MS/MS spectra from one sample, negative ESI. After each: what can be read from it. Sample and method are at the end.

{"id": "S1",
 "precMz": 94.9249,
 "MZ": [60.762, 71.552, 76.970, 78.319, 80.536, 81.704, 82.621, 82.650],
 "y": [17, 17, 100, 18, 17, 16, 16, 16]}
Likely inorganic or metal-containing ion. This scan alone may not settle the call. Retention time: 21.6 min. Energy setting: 35.

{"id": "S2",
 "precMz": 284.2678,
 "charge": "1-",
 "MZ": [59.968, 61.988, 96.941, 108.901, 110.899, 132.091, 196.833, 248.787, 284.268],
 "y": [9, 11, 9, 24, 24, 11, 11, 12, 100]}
Tentative composition C18H35O2-. The selected precursor is its M+1 isotope peak. Retention time: 21.6 min. Energy setting: 35.

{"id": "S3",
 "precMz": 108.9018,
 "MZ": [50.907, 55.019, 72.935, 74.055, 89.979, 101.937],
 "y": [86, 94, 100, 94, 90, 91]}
Likely inorganic or metal-containing ion. Retention time: 21.7 min. Energy setting: 35.

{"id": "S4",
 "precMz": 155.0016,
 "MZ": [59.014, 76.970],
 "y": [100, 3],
 "assignment": ["C2H3O2- (CH4O3S lost)", ""]}
Tentative composition C3H7O5S-. This spectrum alone may not be enough to confirm it. Retention time: 21.7 min. Energy setting: 35.
Chance of each structure for C3H8O5S [M-H]-: LLQ, O=S(=O)(O)CC(O)CO: 45%; 2,2-dihydroxypropane-1-sulfonic acid, CC(O)(O)CS(=O)(=O)O: 3%; something else: 52%

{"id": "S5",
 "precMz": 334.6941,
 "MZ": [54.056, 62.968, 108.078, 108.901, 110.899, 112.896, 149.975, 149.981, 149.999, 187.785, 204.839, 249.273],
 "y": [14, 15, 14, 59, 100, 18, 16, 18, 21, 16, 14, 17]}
Likely inorganic or metal-containing ion. Retention time: 21.7 min. Energy setting: 35.

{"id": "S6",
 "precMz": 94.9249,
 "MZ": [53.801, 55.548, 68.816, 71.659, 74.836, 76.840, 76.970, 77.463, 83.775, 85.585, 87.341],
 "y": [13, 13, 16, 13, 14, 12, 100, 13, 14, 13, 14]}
Likely inorganic or metal-containing ion. This scan alone may not settle the call. Retention time: 21.6 min. Energy setting: 35.

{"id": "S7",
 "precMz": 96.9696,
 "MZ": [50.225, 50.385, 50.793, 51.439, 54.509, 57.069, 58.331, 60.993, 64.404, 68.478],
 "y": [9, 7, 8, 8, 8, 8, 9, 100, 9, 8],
 "assignment": ["", "", "", "", "", "", "", "CHO3- (HCl lost)", "", ""]}
Tentative composition CH2ClO3-. This scan alone may not settle the call. Retention time: 21.7 min. Energy setting: 35.

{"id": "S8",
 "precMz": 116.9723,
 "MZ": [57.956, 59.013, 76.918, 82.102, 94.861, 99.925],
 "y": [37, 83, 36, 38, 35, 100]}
Likely inorganic or metal-containing ion. Retention time: 21.5 min. Energy setting: 35.

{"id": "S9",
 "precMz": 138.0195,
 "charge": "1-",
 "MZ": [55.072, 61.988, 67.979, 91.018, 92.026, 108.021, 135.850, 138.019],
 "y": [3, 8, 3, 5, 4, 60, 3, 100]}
Composition C6H4NO3-; not identified further. Retention time: 21.6 min. Energy setting: 35.

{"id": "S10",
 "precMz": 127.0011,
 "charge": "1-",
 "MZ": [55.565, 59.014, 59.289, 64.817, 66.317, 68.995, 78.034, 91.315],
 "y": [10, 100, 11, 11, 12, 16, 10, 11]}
Likely formula C3H3F3O2 ([M-H]-, ion C3H2F3O2-). Some main peaks are unassigned, so the spectrum may be mixed. Retention time: 21.7 min. Energy setting: 35.

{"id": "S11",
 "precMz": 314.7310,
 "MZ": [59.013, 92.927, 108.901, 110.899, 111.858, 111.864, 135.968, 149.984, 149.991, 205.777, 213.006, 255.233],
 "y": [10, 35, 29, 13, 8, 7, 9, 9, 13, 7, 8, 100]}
Likely inorganic or metal-containing ion. Retention time: 21.6 min. Energy setting: 35.

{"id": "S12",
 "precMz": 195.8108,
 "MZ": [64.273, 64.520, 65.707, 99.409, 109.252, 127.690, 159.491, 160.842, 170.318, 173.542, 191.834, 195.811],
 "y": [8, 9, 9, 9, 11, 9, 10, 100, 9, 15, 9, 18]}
Likely inorganic or metal-containing ion. This scan alone may not settle the call. Retention time: 21.6 min. Energy setting: 35.

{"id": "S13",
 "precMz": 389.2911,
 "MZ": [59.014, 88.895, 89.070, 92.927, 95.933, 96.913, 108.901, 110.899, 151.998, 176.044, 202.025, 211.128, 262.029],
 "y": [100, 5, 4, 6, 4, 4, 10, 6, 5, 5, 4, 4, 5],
 "assignment": ["C2H3O2-", "", "", "", "", "", "", "", "", "", "", "", ""]}
Tentative composition C21H41O6-. This scan alone may not settle the call. Retention time: 21.6 min. Energy setting: 35.

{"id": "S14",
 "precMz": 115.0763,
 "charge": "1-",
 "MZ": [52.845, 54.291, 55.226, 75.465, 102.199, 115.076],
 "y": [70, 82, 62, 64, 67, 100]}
Tentative composition C6H11O2-. This scan alone may not settle the call. Some main peaks are unassigned, so the spectrum may be mixed. Retention time: 21.6 min. Energy setting: 35.

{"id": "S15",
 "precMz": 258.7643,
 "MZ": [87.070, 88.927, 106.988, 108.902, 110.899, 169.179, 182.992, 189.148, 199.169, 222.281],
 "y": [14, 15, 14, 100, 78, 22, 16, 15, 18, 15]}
Likely inorganic or metal-containing ion. This scan alone may not settle the call. Retention time: 21.7 min. Energy setting: 35.

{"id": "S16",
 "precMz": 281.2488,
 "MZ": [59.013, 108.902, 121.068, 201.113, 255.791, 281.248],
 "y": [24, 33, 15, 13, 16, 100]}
Tentative composition C18H33O2-. Retention time: 21.6 min. Energy setting: 35.

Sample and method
Sample origin: Vibrio cholerae
Mass spectrometer: Thermo Fusion Orbitrap
Study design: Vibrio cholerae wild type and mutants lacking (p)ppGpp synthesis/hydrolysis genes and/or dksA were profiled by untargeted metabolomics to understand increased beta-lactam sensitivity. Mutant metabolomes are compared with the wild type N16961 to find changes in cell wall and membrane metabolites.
Material: bacterial cells
Strain: N16961 background
Method: hilic neg
Sample: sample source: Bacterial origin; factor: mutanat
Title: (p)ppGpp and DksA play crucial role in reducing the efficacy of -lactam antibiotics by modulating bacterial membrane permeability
